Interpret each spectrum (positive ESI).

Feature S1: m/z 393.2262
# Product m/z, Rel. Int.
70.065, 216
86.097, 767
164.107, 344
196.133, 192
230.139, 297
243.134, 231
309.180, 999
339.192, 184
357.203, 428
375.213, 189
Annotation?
Small ions: 86.097 C5H12N+, 70.065 C4H8N+. RT 45 s.

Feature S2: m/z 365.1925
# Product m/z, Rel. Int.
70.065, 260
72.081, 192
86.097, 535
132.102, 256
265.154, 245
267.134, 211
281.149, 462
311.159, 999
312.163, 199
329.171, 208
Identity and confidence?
Ion C15H29N2O8+, likely [M+H]+ of C15H28N2O8; structure open. Estimated probability 0.75. RT 48 s.
Peak formulas, by exact mass: 329.171 = C15H25N2O6+ (loss of 2 H2O); 311.159 = C15H23N2O5+ (loss of 3 H2O); 281.149 = C14H21N2O4+ (loss of CH8O4); 267.134 = C13H19N2O4+ (loss of C2H10O4); 265.154 = C14H21N2O3+; 132.102 = C6H14NO2+; 86.097 = C5H12N+; 72.081 = C4H10N+; 70.065 = C4H8N+

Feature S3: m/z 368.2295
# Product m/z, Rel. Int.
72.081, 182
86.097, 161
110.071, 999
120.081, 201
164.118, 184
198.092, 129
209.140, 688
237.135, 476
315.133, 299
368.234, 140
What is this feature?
Ion C17H30N5O4+, likely [M+H]+ of C17H29N5O4; structure open. Estimated probability 0.96. RT 49 s.
Peak formulas, by exact mass: 368.234 = C17H30N5O4+ precursor; 237.135 = C11H17N4O2+; 209.140 = C10H17N4O+; 198.092 = C13H12NO+; 164.118 = C9H14N3+; 110.071 = C5H8N3+; 86.097 = C5H12N+; 72.081 = C4H10N+
Structure candidates for C17H29N5O4 [M+H]+, most likely first: CCC(C)C(NC(=O)C(NC(=O)C(N)Cc1cnc[nH]1)C(C)C)C(=O)O (17%); CC(C)CC(NC(=O)C(NC(=O)C(N)Cc1cnc[nH]1)C(C)C)C(=O)O (6%); none of these (77%)

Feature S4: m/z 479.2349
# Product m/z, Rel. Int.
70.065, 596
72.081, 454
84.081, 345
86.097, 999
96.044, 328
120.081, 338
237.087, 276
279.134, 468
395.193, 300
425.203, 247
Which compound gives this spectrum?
Best ion formula, uncertain: C19H35N4O10+. This ion alone may not settle the call. Estimated probability 0.54. RT 50 s.
Peak formulas, by exact mass: 425.203 = C19H29N4O7+ (loss of 3 H2O); 237.087 = C11H13N2O4+; 96.044 = C5H6NO+; 86.097 = C5H12N+; 84.081 = C5H10N+; 72.081 = C4H10N+; 70.065 = C4H8N+

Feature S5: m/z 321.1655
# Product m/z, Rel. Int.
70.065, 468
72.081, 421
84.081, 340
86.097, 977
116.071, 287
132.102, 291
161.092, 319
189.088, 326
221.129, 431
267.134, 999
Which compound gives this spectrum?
Ion C13H25N2O7+, likely [M+H]+ of C13H24N2O7; structure open. This scan alone may not settle the call. Estimated probability 0.88. RT 53 s.
Peak formulas, by exact mass: 267.134 = C13H19N2O4+ (loss of 3 H2O); 221.129 = C12H17N2O2+; 189.088 = C7H13N2O4+; 161.092 = C6H13N2O3+; 132.102 = C6H14NO2+; 116.071 = C5H10NO2+; 86.097 = C5H12N+; 84.081 = C5H10N+; 72.081 = C4H10N+; 70.065 = C4H8N+

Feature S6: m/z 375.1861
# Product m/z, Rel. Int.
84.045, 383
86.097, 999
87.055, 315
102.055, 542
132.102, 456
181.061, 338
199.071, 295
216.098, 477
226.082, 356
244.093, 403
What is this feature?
Ion C15H27N4O7+, likely [M+H]+ of C15H26N4O7; structure open. Estimated probability 1.00. RT 55 s.
Peak formulas, by exact mass: 244.093 = C9H14N3O5+; 226.082 = C9H12N3O4+; 216.098 = C8H14N3O4+; 199.071 = C8H11N2O4+; 181.061 = C8H9N2O3+; 132.102 = C6H14NO2+; 102.055 = C4H8NO2+; 87.055 = C3H7N2O+; 86.097 = C5H12N+; 84.045 = C4H6NO+
Structure candidates for C15H26N4O7 [M+H]+, most likely first: Asn-Glu-Ile, CCC(C)C(NC(=O)C(CCC(=O)O)NC(=O)C(N)CC(N)=O)C(=O)O (9%); Asn-Glu-Leu, CC(C)CC(NC(=O)C(CCC(=O)O)NC(=O)C(N)CC(N)=O)C(=O)O (6%); none of these (85%)

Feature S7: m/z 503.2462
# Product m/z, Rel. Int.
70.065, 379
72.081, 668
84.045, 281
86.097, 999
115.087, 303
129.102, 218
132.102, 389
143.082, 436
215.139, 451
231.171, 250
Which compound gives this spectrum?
Ion C20H35N6O9+, likely [M+H]+ of C20H34N6O9; structure open. This scan alone may not settle the call. Estimated probability 0.83. RT 55 s.
Peak formulas, by exact mass: 231.171 = C11H23N2O3+; 215.139 = C10H19N2O3+; 143.082 = C6H11N2O2+; 132.102 = C6H14NO2+; 115.087 = C5H11N2O+; 86.097 = C5H12N+; 84.045 = C4H6NO+; 72.081 = C4H10N+; 70.065 = C4H8N+

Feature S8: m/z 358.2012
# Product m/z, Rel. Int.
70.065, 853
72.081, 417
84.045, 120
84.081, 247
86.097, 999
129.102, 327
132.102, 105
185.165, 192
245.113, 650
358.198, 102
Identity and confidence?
Small ions: 86.097 C5H12N+, 84.081 C5H10N+, 84.045 C4H6NO+, 72.081 C4H10N+, 70.065 C4H8N+. RT 57 s.

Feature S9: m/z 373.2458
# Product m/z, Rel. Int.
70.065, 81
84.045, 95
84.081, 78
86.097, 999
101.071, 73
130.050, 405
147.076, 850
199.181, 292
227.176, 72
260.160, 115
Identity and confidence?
[M+H]+ of C17H32N4O5; a weak lead is Ile-Ile-Gln, CCC(C)C(N)C(=O)NC(C(=O)NC(CCC(N)=O)C(=O)O)C(C)CC or something close to it. Estimated probability 0.52. RT 58 s.
Peak formulas, by exact mass: 260.160 = C11H22N3O4+; 227.176 = C12H23N2O2+; 199.181 = C11H23N2O+; 147.076 = C5H11N2O3+; 130.050 = C5H8NO3+; 101.071 = C4H9N2O+; 86.097 = C5H12N+; 84.081 = C5H10N+; 84.045 = C4H6NO+; 70.065 = C4H8N+
Structure candidates for C17H32N4O5 [M+H]+, most likely first: Ile-Ile-Gln, CCC(C)C(N)C(=O)NC(C(=O)NC(CCC(N)=O)C(=O)O)C(C)CC (12%); Ile-Leu-Gln, CCC(C)C(N)C(=O)NC(CC(C)C)C(=O)NC(CCC(N)=O)C(=O)O (4%); Leu-Leu-Gln, CC(C)CC(N)C(=O)NC(CC(C)C)C(=O)NC(CCC(N)=O)C(=O)O (3%); none of these (81%)

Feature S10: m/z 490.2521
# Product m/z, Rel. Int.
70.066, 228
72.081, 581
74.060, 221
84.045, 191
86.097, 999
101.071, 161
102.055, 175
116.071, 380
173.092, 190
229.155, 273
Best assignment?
Ion C20H36N5O9+, likely [M+H]+ of C20H35N5O9; structure open. This scan alone may not settle the call. Estimated probability 0.77. RT 64 s.
Peak formulas, by exact mass: 229.155 = C11H21N2O3+; 173.092 = C7H13N2O3+; 116.071 = C5H10NO2+; 102.055 = C4H8NO2+; 101.071 = C4H9N2O+; 86.097 = C5H12N+; 84.045 = C4H6NO+; 74.060 = C3H8NO+; 72.081 = C4H10N+; 70.066 = C4H8N+

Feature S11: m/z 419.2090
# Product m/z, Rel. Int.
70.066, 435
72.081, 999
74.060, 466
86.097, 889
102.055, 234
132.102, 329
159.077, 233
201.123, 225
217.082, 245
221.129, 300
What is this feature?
Small ions: 159.077 C6H11N2O3+, 102.055 C4H8NO2+, 86.097 C5H12N+, 74.060 C3H8NO+, 72.081 C4H10N+, 70.066 C4H8N+. RT 66 s.

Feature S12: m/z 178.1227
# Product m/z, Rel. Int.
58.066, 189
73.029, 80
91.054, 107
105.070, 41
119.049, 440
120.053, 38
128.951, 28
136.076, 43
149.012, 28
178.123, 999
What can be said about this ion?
Likely trimethyl(phenacyl)azanium, C[N+](C)(C)CC(=O)c1ccccc1 (C11H16NO, [M]+). Estimated probability 0.75. RT 70 s.
Peak formulas, by exact mass: 178.123 = C11H16NO+ precursor; 136.076 = C8H10NO+ (loss of C3H6); 119.049 = C8H7O+ (loss of C3H9N); 105.070 = C8H9+ (loss of C3H7NO); 91.054 = C7H7+ (loss of C4H9NO); 58.066 = C3H8N+ dimethyliminium
Structure candidates for C11H16NO [M]+, most likely first: trimethyl(phenacyl)azanium, C[N+](C)(C)CC(=O)c1ccccc1 (75%); none of these (25%)

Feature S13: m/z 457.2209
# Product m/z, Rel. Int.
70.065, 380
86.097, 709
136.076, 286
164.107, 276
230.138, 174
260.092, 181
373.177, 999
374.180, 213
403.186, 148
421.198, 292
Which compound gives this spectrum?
Small ions: 164.107 C10H14NO+, 86.097 C5H12N+, 70.065 C4H8N+. RT 72 s.

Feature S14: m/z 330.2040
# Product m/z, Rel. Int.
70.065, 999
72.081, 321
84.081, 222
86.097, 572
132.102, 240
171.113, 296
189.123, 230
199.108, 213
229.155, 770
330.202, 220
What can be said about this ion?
Ion C15H28N3O5+, likely [M+H]+ of C15H27N3O5; structure open. This scan alone may not settle the call. Estimated probability 0.83. RT 73 s.
Peak formulas, by exact mass: 330.202 = C15H28N3O5+ precursor; 229.155 = C11H21N2O3+; 199.108 = C9H15N2O3+; 189.123 = C8H17N2O3+; 171.113 = C8H15N2O2+; 132.102 = C6H14NO2+; 86.097 = C5H12N+; 84.081 = C5H10N+; 72.081 = C4H10N+; 70.065 = C4H8N+
Structure candidates for C15H27N3O5 [M+H]+, most likely first: Thr-Pro-Ile, CCC(C)C(NC(=O)C1CCCN1C(=O)C(N)C(C)O)C(=O)O (11%); Thr-Pro-Leu, CC(C)CC(NC(=O)C1CCCN1C(=O)C(N)C(C)O)C(=O)O (3%); none of these (86%)

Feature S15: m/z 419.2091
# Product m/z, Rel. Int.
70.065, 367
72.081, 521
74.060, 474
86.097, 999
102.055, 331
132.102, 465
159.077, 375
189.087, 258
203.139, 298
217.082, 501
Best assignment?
Small ions: 102.055 C4H8NO2+, 86.097 C5H12N+, 74.060 C3H8NO+, 72.081 C4H10N+, 70.065 C4H8N+. RT 78 s.

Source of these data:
Sample origin: Mus musculus
Mass spectrometer: Q Exactive
Study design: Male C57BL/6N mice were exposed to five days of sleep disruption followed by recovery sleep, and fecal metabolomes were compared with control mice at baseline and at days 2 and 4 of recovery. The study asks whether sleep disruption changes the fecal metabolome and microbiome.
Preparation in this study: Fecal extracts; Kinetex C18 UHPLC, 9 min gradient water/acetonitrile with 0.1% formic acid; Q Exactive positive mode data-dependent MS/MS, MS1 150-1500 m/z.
Strain: C57BL/6N
Method: C18 UHPLC, Q Exactive, positive mode
Material: feces
Data set: Mouse Sleep Disruption Study and Intervation
MassIVE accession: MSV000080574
